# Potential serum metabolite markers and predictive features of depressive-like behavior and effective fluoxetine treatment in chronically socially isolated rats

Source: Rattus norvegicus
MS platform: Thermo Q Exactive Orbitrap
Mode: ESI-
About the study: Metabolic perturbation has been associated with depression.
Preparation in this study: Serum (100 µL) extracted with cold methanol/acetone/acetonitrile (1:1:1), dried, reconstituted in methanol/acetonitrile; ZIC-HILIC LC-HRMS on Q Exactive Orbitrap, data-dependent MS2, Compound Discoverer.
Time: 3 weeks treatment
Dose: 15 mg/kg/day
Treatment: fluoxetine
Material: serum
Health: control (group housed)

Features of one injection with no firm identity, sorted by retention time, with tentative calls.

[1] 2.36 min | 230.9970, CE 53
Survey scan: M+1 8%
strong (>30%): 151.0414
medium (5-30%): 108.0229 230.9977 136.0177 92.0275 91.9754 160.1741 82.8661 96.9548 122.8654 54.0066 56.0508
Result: C8H7O6S-; most likely C8H8O6S as [M-H]-. No structure assigned. Likely class: Organic sulfuric acids and derivatives. This scan alone may not settle the call.
Annotated peaks: 230.9977 = C8H7O6S- (precursor); 151.0414 = C8H7O3- (loss of SO3); 136.0177 = C7H4O3-•; 108.0229 = C6H4O2-•; 92.0275 = C6H4O-•

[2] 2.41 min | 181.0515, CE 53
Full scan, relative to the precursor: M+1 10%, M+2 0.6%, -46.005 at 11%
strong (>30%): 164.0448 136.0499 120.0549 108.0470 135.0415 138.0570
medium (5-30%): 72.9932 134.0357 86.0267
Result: Ion formula probably C9H9O4-. Much of the strong signal is not assigned to this ion.

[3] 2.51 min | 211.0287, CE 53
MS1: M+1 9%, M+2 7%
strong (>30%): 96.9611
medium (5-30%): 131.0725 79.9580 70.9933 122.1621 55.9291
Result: Likely inorganic or metal-containing ion.

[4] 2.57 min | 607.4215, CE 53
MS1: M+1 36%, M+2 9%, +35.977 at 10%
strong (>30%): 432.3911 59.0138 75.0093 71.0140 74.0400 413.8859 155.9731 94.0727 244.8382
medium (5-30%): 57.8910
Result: Ion formula probably C35H59O8-. This scan alone may not settle the call. Much of the strong signal is not assigned to this ion.

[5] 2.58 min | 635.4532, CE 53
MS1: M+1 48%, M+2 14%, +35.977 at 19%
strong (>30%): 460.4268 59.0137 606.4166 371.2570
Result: Ion formula probably C37H63O8-. This scan alone may not settle the call.

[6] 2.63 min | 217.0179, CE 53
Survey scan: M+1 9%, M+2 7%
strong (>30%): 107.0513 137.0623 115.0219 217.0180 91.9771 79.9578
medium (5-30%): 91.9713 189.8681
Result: Ion formula probably C8H9O5S-.
Annotated peaks: 217.0180 = C8H9O5S- (precursor); 115.0219 = C5H7OS-; 107.0513 = C7H7O-
Possible structures for C8H10O5S [M-H]- (probability): Tyrosol 4-sulfate, O=S(=O)(O)Oc1ccc(CCO)cc1: 0.06; [2-(2-hydroxyethyl)phenyl] hydrogen sulfate, O=S(=O)(O)Oc1ccccc1CCO: 0.04; other: 0.90

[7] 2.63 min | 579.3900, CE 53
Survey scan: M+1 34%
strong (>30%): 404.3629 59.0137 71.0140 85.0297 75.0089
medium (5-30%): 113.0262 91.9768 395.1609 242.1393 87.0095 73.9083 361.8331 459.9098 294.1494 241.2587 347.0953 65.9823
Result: Composition C33H55O8-; not identified further. This scan alone may not settle the call.

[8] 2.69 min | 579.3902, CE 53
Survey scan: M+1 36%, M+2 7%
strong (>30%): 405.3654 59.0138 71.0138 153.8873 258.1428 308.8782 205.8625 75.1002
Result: Composition C33H55O8-; not identified further. This scan alone may not settle the call. Much of the strong signal is not assigned to this ion.
